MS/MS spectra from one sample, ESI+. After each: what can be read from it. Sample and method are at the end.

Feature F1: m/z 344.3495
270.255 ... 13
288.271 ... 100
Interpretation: Ion formula C21H46NO2+; adduct and structure open. This scan alone may not settle the call. Much of the strong signal is not assigned to this ion. RT = 22.9 min

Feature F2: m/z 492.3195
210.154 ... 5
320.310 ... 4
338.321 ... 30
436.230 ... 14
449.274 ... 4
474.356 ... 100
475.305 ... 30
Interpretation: Ion formula probably C28H47NO4P+. This ion alone may not settle the call. Much of the strong signal is not assigned to this ion. RT = 23.7 min

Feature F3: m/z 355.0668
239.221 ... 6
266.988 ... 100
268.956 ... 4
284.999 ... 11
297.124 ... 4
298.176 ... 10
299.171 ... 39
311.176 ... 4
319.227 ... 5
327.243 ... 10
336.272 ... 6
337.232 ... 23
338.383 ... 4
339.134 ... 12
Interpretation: Likely siloxane background ion. This scan alone may not settle the call. Estimated probability 0.93. RT = 23.6 min

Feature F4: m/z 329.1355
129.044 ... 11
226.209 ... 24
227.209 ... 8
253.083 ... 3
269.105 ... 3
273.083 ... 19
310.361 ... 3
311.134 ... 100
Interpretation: Ion formula probably C19H21O5+. This scan alone may not settle the call. Much of the strong signal is not assigned to this ion. RT = 22.6 min

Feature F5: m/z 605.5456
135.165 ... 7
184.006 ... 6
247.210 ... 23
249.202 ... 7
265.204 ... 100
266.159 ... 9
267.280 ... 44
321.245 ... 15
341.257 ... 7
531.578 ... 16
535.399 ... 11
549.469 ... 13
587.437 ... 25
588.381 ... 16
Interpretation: Ion formula C39H73O4+; adduct and structure open. This scan alone may not settle the call. RT = 23.0 min

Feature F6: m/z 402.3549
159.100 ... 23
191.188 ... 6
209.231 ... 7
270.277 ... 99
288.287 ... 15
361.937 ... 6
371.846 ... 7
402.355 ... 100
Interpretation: Ion formula probably C23H48NO4+. Estimated probability 0.72. RT = 22.9 min.
Annotated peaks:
- 159.100 C8H15O3+
- 270.277 C17H36NO+
- 288.287 C17H38NO2+
- 402.355 precursor

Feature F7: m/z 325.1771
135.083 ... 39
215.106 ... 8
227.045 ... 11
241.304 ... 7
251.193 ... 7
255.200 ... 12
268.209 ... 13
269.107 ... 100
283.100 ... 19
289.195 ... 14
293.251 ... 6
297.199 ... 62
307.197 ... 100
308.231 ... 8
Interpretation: Ion formula probably C21H25O3+. This scan alone may not settle the call. Much of the strong signal is not assigned to this ion. RT = 22.5 min

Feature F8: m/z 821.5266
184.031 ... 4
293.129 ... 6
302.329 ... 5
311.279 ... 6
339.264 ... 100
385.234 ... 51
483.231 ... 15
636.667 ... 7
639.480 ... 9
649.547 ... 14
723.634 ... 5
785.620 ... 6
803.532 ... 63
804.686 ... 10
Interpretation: C46H78O10P+; most likely C46H77O10P as [M+H]+. No structure assigned. Likely class: Glycerophospholipids. This scan alone may not settle the call. Estimated probability 0.85. RT = 23.7 min.
Annotated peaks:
- 293.129 C16H22O3P+
- 339.264 C17H40O4P+
- 385.234 C24H33O4+
- 483.231 C21H40O10P+

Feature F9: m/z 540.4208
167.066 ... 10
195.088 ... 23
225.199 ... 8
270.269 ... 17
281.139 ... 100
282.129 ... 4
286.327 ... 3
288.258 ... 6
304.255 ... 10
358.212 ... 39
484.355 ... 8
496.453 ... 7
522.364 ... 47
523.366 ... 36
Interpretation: Ion formula probably C31H58NO6+. This scan alone may not settle the call. RT = 22.7 min

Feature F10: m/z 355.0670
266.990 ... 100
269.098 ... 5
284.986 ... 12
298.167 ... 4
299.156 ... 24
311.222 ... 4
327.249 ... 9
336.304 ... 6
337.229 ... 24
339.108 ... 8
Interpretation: Likely siloxane background ion. This scan alone may not settle the call. Estimated probability 0.93. RT = 22.6 min

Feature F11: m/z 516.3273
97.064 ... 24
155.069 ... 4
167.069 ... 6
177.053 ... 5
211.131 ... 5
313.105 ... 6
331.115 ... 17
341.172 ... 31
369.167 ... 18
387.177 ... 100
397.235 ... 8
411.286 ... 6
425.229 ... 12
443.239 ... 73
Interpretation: C30H46NO6+; most likely C30H42O6 as [M+NH4]+. No structure assigned. Estimated probability 0.81. RT = 23.3 min.
Annotated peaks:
- 97.064 C6H9O+
- 155.069 C8H11O3+
- 167.069 C9H11O3+
- 177.053 C10H9O3+
- 211.131 C12H19O3+
- 331.115 C18H19O6+
- 341.172 C21H25O4+
- 387.177 C22H27O6+
- 397.235 C25H33O4+
- 411.286 C27H39O3+
- 443.239 C26H35O6+ (C4H11N lost)

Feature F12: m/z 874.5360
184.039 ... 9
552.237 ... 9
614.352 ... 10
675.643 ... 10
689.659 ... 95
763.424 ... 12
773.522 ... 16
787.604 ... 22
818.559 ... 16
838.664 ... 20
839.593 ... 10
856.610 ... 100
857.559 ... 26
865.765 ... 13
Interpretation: Ion formula probably C45H81NO13P+. This ion alone may not settle the call. Much of the strong signal is not assigned to this ion. RT = 23.3 min

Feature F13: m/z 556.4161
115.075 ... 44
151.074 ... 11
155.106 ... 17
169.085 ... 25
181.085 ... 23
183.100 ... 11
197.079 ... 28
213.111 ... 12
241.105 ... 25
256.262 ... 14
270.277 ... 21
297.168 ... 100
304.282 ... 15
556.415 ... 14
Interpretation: Ion formula probably C31H58NO7+. Estimated probability 0.64. RT = 22.7 min.
Annotated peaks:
- 115.075 C6H11O2+
- 151.074 C9H11O2+
- 155.106 C9H15O2+
- 169.085 C9H13O3+
- 181.085 C10H13O3+
- 183.100 C10H15O3+
- 197.079 C10H13O4+
- 213.111 C11H17O4+
- 241.105 C12H17O5+
- 256.262 C16H34NO+
- 270.277 C17H36NO+
- 297.168 C16H25O5+
- 304.282 C17H38NO3+
- 556.415 precursor

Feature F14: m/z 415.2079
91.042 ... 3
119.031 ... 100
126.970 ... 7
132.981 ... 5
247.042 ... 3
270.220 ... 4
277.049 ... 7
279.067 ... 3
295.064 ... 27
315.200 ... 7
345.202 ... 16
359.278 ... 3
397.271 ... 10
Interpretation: Ion formula probably C24H31O6+. This scan alone may not settle the call. Much of the strong signal is not assigned to this ion. RT = 22.7 min

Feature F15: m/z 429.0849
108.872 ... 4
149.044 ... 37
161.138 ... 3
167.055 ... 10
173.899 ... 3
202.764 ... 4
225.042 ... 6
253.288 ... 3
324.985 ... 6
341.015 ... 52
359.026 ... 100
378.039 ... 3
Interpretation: Likely siloxane background ion. Estimated probability 0.95. RT = 23.1 min

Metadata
Organism: Homo sapiens
MS platform: LTQ Orbitrap Velos
Preparation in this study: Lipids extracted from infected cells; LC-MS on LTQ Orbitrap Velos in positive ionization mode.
Sample metadata: strain: 2B4; dose: MOI 5; material: cells; treatment: icSARS-CoV delta ORF6 mutant infection; time: 36 h post-infection; method: lipidomics, positive ionization, LTQ Orbitrap Velos
Study: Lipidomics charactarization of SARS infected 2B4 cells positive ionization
Tags: proteomics
Repository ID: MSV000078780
